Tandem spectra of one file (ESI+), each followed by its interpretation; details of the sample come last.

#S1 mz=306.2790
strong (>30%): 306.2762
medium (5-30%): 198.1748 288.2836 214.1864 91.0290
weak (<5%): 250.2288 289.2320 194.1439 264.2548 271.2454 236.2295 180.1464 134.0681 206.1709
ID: The ion is C20H36NO+. A better scan would help confirm this. Elutes at 1248 s.

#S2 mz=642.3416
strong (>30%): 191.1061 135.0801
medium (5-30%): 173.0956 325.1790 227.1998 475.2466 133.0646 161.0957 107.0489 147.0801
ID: [M+NH4]+ of C39H44O7; a weak lead is CC(C)(c1ccc(OCC(O)COc2ccc(C(C)(C)c3ccc(OCC4CO4)cc3)cc2)cc1)c1ccc(OCC2CO2)cc1 or something close to it. Elutes at 1055 s.
Ranked candidates for C39H44O7 [M+NH4]+: 0.41 CC(C)(c1ccc(OCC(O)COc2ccc(C(C)(C)c3ccc(OCC4CO4)cc3)cc2)cc1)c1ccc(OCC2CO2)cc1 | 0.59 none of these
Annotated peaks: 107.0489 C7H7O+ | 133.0646 C9H9O+ | 135.0801 C9H11O+ | 147.0801 C10H11O+ | 161.0957 C11H13O+ | 173.0956 C12H13O+ | 191.1061 C12H15O2+ | 227.1998 C14H27O2+ | 325.1790 C21H25O3+ | 475.2466 C30H35O5+

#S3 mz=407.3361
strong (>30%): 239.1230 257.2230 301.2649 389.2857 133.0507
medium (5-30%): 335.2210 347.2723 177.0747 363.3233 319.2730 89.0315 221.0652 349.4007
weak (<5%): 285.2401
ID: The ion is C22H47O6+. A better scan would help confirm this. Some main peaks are unassigned, so the spectrum may be mixed. Elutes at 1244 s.

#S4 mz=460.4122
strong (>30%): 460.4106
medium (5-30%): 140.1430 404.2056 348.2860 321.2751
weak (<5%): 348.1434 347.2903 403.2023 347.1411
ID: Best ion formula, uncertain: C28H55NNaO2+. Elutes at 1046 s.
Ranked candidates for C28H55NO2 [M+Na]+: 0.39 (2,2,6,6-tetramethylpiperidin-4-yl) nonadecanoate, CCCCCCCCCCCCCCCCCCC(=O)OC1CC(C)(C)NC(C)(C)C1 | 0.61 none of these
Annotated peaks: 140.1430 C9H18N+ | 321.2751 C19H38NaO2+ | 347.2903 C21H40NaO2+ | 348.2860 C20H39NNaO2+ | 460.4106 precursor

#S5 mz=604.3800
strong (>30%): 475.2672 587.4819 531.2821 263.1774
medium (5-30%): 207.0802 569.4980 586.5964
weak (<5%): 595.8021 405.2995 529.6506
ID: Likely Cc1cc(CCC(=O)OCCOCCOCCOC(=O)CCc2cc(C)c(O)c(C(C)(C)C)c2)cc(C(C)(C)C)c1O (C34H50O8, [M+NH4]+). A better scan would help confirm this. Elutes at 1041 s.
Ranked candidates for C34H50O8 [M+NH4]+: 0.79 Cc1cc(CCC(=O)OCCOCCOCCOC(=O)CCc2cc(C)c(O)c(C(C)(C)C)c2)cc(C(C)(C)C)c1O | 0.21 none of these
Annotated peaks: 207.0802 C15H11O+ | 263.1774 C20H23+ | 405.2995 C25H41O4+ | 475.2672 C27H39O7+

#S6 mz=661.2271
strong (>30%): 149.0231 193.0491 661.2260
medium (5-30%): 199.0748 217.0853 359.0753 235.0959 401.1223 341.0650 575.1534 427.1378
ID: Best ion formula, uncertain: C36H37O12+. Elutes at 1062 s.
Ranked candidates for C36H36O12 [M+H]+: 0.15 CC1(C)COC(=O)c2ccccc2C(=O)OCCOC(=O)c2ccccc2C(=O)OCC(C)(C)COC(=O)c2ccccc2C(=O)OC1 (in silico) | 0.85 none of these
Annotated peaks: 149.0231 C8H5O3+ | 193.0491 C10H9O4+ | 199.0748 C13H11O2+ | 217.0853 C13H13O3+ | 235.0959 C13H15O4+ | 341.0650 C18H13O7+ | 359.0753 C18H15O8+ | 401.1223 C21H21O8+ | 427.1378 C23H23O8+ | 575.1534 C31H27O11+ (loss of C5H10O) | 661.2260 precursor

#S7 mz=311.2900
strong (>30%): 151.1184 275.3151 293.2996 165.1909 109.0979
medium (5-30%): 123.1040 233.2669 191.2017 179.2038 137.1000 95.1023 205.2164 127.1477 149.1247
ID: Precursor loses HCl to 275.3151. Formula: undetermined. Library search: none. Elutes at 1201 s.

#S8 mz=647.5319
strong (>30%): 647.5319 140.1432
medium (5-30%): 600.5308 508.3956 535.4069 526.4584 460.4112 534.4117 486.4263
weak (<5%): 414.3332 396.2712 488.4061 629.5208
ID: By mass alone: 140.1432 C9H18N+. Candidate ion formulas, none certain: C37H72N2NaO5+ (100% of fragment height); C39H71N2O5+ (97% of fragment height). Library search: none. Elutes at 1096 s.

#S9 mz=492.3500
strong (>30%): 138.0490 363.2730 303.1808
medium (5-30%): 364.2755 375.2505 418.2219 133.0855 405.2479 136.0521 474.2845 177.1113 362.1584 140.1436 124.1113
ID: By mass alone: 140.1436 C9H18N+, 124.1113 C8H14N+. Formula: undetermined. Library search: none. Elutes at 1050 s.

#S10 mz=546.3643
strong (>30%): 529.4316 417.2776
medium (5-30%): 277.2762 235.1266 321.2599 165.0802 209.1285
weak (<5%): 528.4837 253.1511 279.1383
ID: The ion is C28H52NO9+. A better scan would help confirm this. Some main peaks are unassigned, so the spectrum may be mixed. Elutes at 1036 s.

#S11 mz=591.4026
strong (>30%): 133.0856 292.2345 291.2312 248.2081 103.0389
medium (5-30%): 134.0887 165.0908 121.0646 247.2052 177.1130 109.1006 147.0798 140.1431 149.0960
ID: By mass alone: 140.1431 C9H18N+, 109.1006 C8H13+, 103.0389 C4H7O3+. Formula: undetermined. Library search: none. Elutes at 1156 s.

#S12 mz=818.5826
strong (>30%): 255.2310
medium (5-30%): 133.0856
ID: [M+NH4]+ of C40H80O15; a weak lead is CCCCCCCCCCCCCC(=O)OCCOCCOCCOCCOCCOCCOCCOCCOCCOCCOCCOCCOCCO or something close to it. Likely class: Fatty Acyls. Elutes at 1193 s.
Ranked candidates for C40H80O15 [M+NH4]+: 0.45 CCCCCCCCCCCCCC(=O)OCCOCCOCCOCCOCCOCCOCCOCCOCCOCCOCCOCCOCCO | 0.55 none of these
Annotated peaks: 133.0856 C6H13O3+ | 255.2310 C16H31O2+

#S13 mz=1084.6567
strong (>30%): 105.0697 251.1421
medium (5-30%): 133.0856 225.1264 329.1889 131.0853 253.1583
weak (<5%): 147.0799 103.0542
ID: By mass alone: 131.0853 C10H11+, 105.0697 C8H9+. Formula: undetermined. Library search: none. Elutes at 1064 s.

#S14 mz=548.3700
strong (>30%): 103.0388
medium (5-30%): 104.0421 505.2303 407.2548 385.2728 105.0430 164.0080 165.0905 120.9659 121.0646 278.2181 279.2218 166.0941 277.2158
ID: Best ion formula, uncertain: C28H55NO7P+. The call may need more than this one scan. Elutes at 1054 s.
Annotated peaks: 103.0388 C4H7O3+ | 121.0646 C8H9O+ | 165.0905 C10H13O2+ | 277.2158 C18H29O2+ | 407.2548 C20H40O6P+

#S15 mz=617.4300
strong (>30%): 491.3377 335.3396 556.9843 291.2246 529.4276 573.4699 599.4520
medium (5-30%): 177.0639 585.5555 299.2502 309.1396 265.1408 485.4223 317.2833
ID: The ion is C33H61O10+. A better scan would help confirm this. Some main peaks are unassigned, so the spectrum may be mixed. Elutes at 1048 s.

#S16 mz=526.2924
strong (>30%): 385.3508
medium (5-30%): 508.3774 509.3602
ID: The ion is C27H45NO7P+. A better scan would help confirm this. Some main peaks are unassigned, so the spectrum may be mixed. Elutes at 1081 s.

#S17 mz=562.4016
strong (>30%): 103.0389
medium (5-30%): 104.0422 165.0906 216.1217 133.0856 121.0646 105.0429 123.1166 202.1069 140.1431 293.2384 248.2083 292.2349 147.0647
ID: By mass alone: 140.1431 C9H18N+, 123.1166 C9H15+, 103.0389 C4H7O3+. Formula: undetermined. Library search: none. Elutes at 1202 s.

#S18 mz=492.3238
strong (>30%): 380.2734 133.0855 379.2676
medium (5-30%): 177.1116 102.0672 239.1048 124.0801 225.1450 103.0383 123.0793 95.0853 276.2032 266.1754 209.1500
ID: Best ion formula, uncertain: C28H47NO4P+. Another ion of the same compound would help confirm this. Elutes at 1137 s.

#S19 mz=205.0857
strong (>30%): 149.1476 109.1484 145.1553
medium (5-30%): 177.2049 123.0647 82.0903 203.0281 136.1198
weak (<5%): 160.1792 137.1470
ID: The ion is C12H13O3+. A better scan would help confirm this. Some main peaks are unassigned, so the spectrum may be mixed. Elutes at 1202 s.

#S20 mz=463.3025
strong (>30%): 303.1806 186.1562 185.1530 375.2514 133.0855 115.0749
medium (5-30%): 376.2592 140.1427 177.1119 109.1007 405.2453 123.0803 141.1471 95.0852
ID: C25H44NaO6+; most likely C25H44O6 as [M+Na]+. No structure assigned. Another ion of the same compound would help confirm this. Elutes at 1029 s.
Annotated peaks: 95.0852 C7H11+ | 109.1007 C8H13+ | 115.0749 C6H11O2+ | 123.0803 C8H11O+ | 185.1530 C11H21O2+ | 303.1806 C15H27O6+

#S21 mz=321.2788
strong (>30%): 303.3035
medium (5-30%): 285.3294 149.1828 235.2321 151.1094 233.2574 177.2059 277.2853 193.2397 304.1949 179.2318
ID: The ion is C21H37O2+. A better scan would help confirm this. Some main peaks are unassigned, so the spectrum may be mixed. Elutes at 1015 s.

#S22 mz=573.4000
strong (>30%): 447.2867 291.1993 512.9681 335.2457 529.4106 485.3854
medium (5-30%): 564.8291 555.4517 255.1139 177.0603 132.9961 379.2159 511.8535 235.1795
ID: Best ion formula, uncertain: C31H57O9+. A better scan would help confirm this. Some main peaks are unassigned, so the spectrum may be mixed. Elutes at 1064 s.

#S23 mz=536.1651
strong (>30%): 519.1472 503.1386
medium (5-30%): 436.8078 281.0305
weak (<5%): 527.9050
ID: Likely siloxane background ion. A better scan would help confirm this. Elutes at 1112 s.

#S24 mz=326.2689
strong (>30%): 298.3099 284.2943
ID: Best ion formula, uncertain: C19H36NO3+. The call may need more than this one scan. Elutes at 1179 s.

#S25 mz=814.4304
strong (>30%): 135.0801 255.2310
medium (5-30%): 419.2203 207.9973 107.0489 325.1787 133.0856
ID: [M+NH4]+ of C51H56O8; a weak lead is CC(C)(c1ccc(O)cc1)c1ccc(OCC(O)COc2ccc(C(C)(C)c3ccc(OCC(O)COc4ccc(C(C)(C)c5ccc(O)cc5)cc4)cc3)cc2)cc1 or something close to it. Elutes at 1170 s.
Ranked candidates for C51H56O8 [M+NH4]+: 0.35 CC(C)(c1ccc(O)cc1)c1ccc(OCC(O)COc2ccc(C(C)(C)c3ccc(OCC(O)COc4ccc(C(C)(C)c5ccc(O)cc5)cc4)cc3)cc2)cc1 | 0.65 none of these
Annotated peaks: 107.0489 C7H7O+ | 135.0801 C9H11O+ | 255.2310 C16H31O2+ | 325.1787 C21H25O3+ | 419.2203 C27H31O4+

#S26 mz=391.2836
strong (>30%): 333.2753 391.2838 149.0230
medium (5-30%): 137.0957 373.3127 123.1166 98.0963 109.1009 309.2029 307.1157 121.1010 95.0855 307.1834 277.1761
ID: Best ion formula, uncertain: C24H39O4+. Elutes at 1146 s.

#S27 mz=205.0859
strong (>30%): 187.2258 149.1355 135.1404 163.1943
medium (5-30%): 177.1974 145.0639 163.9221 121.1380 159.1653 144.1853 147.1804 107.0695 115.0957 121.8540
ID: The ion is C12H13O3+. A better scan would help confirm this. Some main peaks are unassigned, so the spectrum may be mixed. Elutes at 1133 s.

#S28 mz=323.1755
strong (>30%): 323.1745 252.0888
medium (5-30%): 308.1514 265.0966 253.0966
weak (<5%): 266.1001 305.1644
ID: [M+H]+ of C20H22N2O2; a weak lead is 1-(methylamino)-4-(pentylamino)anthracene-9,10-dione, CCCCCNc1ccc(NC)c2c1C(=O)c1ccccc1C2=O or something close to it. Elutes at 1175 s.
Annotated peaks: 252.0888 C15H12N2O2+• | 253.0966 C15H13N2O2+ (loss of C5H10) | 265.0966 C16H13N2O2+ (loss of C4H10) | 305.1644 C20H21N2O+ (loss of H2O) | 308.1514 C19H20N2O2+• | 323.1745 precursor

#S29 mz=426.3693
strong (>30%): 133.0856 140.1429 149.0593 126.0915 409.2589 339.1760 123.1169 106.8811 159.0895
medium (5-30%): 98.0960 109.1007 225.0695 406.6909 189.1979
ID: By mass alone: 140.1429 C9H18N+, 123.1169 C9H15+, 109.1007 C8H13+, 98.0960 C6H12N+. Formula: undetermined. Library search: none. Elutes at 1213 s.

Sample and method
Species: Homo sapiens
Instrument: LTQ Orbitrap Velos
Study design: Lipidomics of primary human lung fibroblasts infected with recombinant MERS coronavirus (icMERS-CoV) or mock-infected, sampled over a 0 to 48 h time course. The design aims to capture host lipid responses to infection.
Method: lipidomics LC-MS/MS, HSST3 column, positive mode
Material: primary lung fibroblasts
Treatment: icMERS-CoV infection
Time: 12 h
Study: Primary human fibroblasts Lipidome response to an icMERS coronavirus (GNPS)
